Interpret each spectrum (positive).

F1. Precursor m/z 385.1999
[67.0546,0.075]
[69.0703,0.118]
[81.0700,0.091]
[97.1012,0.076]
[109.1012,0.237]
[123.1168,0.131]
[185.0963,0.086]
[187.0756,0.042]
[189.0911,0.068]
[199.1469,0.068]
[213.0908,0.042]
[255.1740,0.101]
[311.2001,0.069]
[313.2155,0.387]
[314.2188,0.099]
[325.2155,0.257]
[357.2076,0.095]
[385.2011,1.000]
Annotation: Ion formula probably C23H29O5+. (p = 0.54). Elutes at 13.2 min.
Assigned peaks: 67.0546 C5H7+; 69.0703 C5H9+; 81.0700 C6H9+; 97.1012 C7H13+; 109.1012 C8H13+; 123.1168 C9H15+; 185.0963 C13H13O+; 187.0756 C12H11O2+; 189.0911 C12H13O2+; 213.0908 C14H13O2+; 255.1740 C18H23O+; 311.2001 C21H27O2+; 313.2155 C21H29O2+; 357.2076 C22H29O4+; 385.2011 precursor
Structure candidates for C23H28O5 [M+H]+, most likely first: Isorotiorin, CCC(C)C=C(C)C=CC1=CC2=CC(=O)C3(C)OC(=O)C(C(C)=O)C3C2CO1 0.16; CCC(C)CC(C)C=CC1=CC2=CC3=C(C(C)=O)C(=O)OC3(C)C(O)C2=CO1 (in silico) 0.04; something else 0.80

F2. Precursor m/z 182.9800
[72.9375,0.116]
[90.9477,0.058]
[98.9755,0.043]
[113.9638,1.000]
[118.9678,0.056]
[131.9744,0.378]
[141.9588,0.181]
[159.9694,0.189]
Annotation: Likely inorganic or metal-containing ion. (p = 0.80). Elutes at 13.2 min.

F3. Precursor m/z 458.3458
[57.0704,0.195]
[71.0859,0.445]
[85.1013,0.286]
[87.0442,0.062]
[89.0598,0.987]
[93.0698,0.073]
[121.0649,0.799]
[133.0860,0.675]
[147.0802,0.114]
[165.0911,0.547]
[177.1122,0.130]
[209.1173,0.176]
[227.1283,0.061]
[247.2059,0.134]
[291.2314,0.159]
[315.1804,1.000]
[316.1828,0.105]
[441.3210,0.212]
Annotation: Tentatively CCCCCCCCCc1ccc(OCCOCCOCCOCCOCCO)cc1 or a related isomer (C25H44O6, [M+NH4]+). Class: Benzene and substituted derivatives. (p = 0.51). Elutes at 13.2 min.
Assigned peaks: 57.0704 C4H9+; 71.0859 C5H11+; 85.1013 C6H13+; 87.0442 C4H7O2+; 93.0698 C7H9+; 121.0649 C8H9O+; 147.0802 C10H11O+; 165.0911 C10H13O2+; 209.1173 C12H17O3+; 227.1283 C12H19O4+; 247.2059 C17H27O+; 315.1804 C16H27O6+; 441.3210 C25H45O6+
Structure candidates for C25H44O6 [M+NH4]+, most likely first: CCCCCCC(C)(C)c1ccc(OCCOCCOCCOCCOCCO)cc1 0.28; CCCCCCCCCc1ccc(OCCOCCOCCOCCOCCO)cc1 0.14; something else 0.58

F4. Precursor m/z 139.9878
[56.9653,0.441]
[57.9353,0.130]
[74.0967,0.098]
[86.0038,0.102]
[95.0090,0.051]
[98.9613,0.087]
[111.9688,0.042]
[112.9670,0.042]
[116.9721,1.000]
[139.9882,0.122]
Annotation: Likely inorganic or metal-containing ion. (p = 0.80). Elutes at 13.1 min.

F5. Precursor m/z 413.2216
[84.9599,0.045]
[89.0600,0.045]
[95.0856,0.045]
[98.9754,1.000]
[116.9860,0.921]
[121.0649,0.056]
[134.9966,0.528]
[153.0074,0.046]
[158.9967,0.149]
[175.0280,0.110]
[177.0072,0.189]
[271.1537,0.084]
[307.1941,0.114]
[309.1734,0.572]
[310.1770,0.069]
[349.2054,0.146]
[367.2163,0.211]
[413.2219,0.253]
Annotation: Candidate ion formulas, none certain: C19H33N4O4S+ 0.42. Precursor loses CH2O2 to 367.2163, CH2O2 + H2O to 349.2054. Small ions: 121.0649 C8H9O+. Elutes at 13.2 min.

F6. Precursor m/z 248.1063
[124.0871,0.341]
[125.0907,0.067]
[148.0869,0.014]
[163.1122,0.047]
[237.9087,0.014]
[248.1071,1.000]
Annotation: Candidate ion formulas, none certain: C9H18N3O3S+ 0.26. Small ions: 124.0871 C6H10N3+. Elutes at 13.2 min.

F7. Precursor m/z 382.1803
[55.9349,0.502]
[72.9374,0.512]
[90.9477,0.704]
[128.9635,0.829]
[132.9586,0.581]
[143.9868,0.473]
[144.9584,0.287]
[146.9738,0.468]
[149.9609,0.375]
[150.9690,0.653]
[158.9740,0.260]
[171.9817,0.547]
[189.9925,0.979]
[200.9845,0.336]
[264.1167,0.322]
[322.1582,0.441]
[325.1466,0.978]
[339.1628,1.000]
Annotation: Likely iron adduct ion: FeC16H37NO3Cl+. (p = 0.74). Elutes at 13.2 min.

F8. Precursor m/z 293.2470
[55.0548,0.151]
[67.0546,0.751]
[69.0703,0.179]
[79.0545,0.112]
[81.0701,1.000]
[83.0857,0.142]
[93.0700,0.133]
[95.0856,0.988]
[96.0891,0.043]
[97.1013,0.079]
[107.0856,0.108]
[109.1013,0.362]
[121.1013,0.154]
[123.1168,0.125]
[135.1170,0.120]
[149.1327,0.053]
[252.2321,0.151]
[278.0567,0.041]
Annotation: Tentatively the lipid FA 18:3 methyl ester (C19H32O2, [M+H]+). (p = 0.57). Elutes at 13.2 min.
Assigned peaks: 55.0548 C4H7+; 67.0546 C5H7+; 69.0703 C5H9+; 79.0545 C6H7+; 81.0701 C6H9+; 83.0857 C6H11+; 93.0700 C7H9+; 95.0856 C7H11+; 97.1013 C7H13+; 107.0856 C8H11+; 109.1013 C8H13+; 121.1013 C9H13+; 123.1168 C9H15+; 135.1170 C10H15+; 149.1327 C11H17+

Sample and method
Instrument: Q-Exactive plus
Dose: concentration level 1
Material: NIH standard mixture
Method: MS1 resolution 17K, TOP8
Run type: standard
Project: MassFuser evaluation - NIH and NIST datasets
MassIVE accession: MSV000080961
